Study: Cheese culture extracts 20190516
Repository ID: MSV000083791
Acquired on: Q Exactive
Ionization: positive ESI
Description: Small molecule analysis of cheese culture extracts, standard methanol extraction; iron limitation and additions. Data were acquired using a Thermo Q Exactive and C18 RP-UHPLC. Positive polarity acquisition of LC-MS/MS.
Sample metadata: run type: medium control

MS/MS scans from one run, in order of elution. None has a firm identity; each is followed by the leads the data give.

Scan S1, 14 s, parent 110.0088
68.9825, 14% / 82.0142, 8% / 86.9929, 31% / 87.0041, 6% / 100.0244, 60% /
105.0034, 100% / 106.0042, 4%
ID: Probably not a sample metabolite as such: magnesium adduct ion, MgC3H4NO2+.

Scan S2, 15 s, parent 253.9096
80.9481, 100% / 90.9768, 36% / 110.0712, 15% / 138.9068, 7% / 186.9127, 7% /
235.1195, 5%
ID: Likely inorganic or metal-containing ion.

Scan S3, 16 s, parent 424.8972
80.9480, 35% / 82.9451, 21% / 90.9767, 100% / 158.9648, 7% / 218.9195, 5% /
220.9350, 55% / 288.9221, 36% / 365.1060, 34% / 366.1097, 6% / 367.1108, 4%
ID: Likely inorganic or metal-containing ion.

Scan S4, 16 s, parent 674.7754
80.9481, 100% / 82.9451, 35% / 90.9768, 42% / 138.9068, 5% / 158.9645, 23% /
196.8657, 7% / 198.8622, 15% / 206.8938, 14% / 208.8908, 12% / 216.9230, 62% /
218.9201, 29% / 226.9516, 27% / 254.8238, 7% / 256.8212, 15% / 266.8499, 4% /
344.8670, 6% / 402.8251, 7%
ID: Likely inorganic or metal-containing ion.

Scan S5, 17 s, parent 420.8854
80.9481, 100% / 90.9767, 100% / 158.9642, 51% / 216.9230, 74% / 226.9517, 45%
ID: Likely inorganic or metal-containing ion.

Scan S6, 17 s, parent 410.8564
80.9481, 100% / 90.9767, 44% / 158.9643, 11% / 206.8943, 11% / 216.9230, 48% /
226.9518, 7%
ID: Likely inorganic or metal-containing ion.

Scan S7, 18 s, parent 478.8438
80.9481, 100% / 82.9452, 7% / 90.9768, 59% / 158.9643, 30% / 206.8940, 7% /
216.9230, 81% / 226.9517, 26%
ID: Likely inorganic or metal-containing ion.

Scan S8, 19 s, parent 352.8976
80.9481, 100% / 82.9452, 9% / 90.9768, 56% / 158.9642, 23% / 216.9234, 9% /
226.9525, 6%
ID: Likely inorganic or metal-containing ion.

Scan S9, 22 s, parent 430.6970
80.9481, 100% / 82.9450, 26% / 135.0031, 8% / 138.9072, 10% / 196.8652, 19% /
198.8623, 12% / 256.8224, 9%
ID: Likely inorganic or metal-containing ion.

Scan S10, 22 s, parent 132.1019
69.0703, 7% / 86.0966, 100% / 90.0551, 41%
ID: [M+H]+ of C6H13NO2; a weak lead is Leucine, CC(C)CC(N)C(=O)O or something close to it.
Peaks: m/z 69.0703 C5H9+; m/z 86.0966 C5H12N+; m/z 90.0551 C3H8NO2+
Possible structures for C6H13NO2 [M+H]+ (probability): Leucine, CC(C)CC(N)C(=O)O (0.55); Isoleucine, CCC(C)C(N)C(=O)O (0.06); something else (0.39)

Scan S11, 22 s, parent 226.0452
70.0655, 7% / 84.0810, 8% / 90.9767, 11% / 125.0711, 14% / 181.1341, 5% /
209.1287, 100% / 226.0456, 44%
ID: No confident formula. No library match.

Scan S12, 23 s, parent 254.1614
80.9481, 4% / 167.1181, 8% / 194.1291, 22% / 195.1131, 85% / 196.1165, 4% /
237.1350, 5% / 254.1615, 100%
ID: [M+H]+ of C11H19N5O2; a weak lead is Verpacamide A, NC(N)=NCCCC1NC(=O)C2CCCN2C1=O or something close to it.
Peaks: m/z 167.1181 C9H15N2O+; m/z 194.1291 C10H16N3O+; m/z 195.1131 C10H15N2O2+; m/z 237.1350 C11H17N4O2+; m/z 254.1615 C11H20N5O2+ precursor
Possible structures for C11H19N5O2 [M+H]+ (probability): Verpacamide A, NC(N)=NCCCC1NC(=O)C2CCCN2C1=O (0.60); something else (0.40)

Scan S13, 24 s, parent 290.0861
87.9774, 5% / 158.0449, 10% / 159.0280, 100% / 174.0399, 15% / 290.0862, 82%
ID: Likely formula C10H13N5O4 ([M+Na]+, ion C10H13N5NaO4+).
Peaks: m/z 159.0280 C5H4N4NaO+; m/z 174.0399 C7H7N2NaO2+•; m/z 290.0862 C10H13N5NaO4+ precursor
Possible structures for C10H13N5O4 [M+Na]+ (probability): 2'-Deoxyguanosine, N=c1nc(O)c2ncn(C3CC(O)C(CO)O3)c2[nH]1 (0.10); 8-Oxo-2-deoxyadenosine, Nc1ncnc2c1[nH]c(=O)n2C1CC(O)C(CO)O1 (0.04); Nc1nc(=O)c2ncn(C3OC(CO)CC3O)c2[nH]1 (0.03); something else (0.83)

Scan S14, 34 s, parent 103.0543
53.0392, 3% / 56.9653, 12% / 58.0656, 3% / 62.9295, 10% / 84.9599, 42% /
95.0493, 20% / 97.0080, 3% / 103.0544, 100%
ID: Ion formula probably C8H7+. May be an in-source fragment.

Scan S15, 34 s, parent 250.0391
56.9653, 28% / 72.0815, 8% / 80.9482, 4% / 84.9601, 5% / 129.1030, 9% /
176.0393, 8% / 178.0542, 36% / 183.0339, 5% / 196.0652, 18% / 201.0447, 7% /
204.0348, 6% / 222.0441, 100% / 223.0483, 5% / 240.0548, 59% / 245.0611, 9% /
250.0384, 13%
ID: Probably not a sample metabolite as such: calcium adduct ion, CaC10H12NO4+.

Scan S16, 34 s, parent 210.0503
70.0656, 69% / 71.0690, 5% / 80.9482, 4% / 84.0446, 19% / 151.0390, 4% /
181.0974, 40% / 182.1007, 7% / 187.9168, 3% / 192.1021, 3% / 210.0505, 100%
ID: By mass alone: 84.0446 C4H6NO+. Commonly read as 84.0446 (glutamate or glutamine fragment), though other structures fit. No confident formula. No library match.

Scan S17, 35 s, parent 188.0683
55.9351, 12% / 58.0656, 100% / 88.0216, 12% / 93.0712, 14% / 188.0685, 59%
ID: Ion formula probably C9H11NNaO2+. This ion alone may not settle the call.
Peaks: m/z 58.0656 C3H8N+; m/z 188.0685 C9H11NNaO2+ precursor

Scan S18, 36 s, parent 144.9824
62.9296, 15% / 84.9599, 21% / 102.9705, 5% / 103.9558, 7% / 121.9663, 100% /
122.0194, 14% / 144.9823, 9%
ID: Likely inorganic or metal-containing ion.

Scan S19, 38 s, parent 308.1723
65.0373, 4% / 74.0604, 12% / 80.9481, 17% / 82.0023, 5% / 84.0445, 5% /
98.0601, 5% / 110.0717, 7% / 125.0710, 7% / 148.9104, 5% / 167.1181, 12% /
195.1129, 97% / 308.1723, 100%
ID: Ion formula probably C14H22N5O3+. This scan alone may not settle the call.
Peaks: m/z 74.0604 C3H8NO+; m/z 84.0445 C4H6NO+; m/z 98.0601 C5H8NO+; m/z 110.0717 C5H8N3+; m/z 125.0710 C6H9N2O+; m/z 167.1181 C9H15N2O+; m/z 195.1129 C10H15N2O2+; m/z 308.1723 C14H22N5O3+ precursor
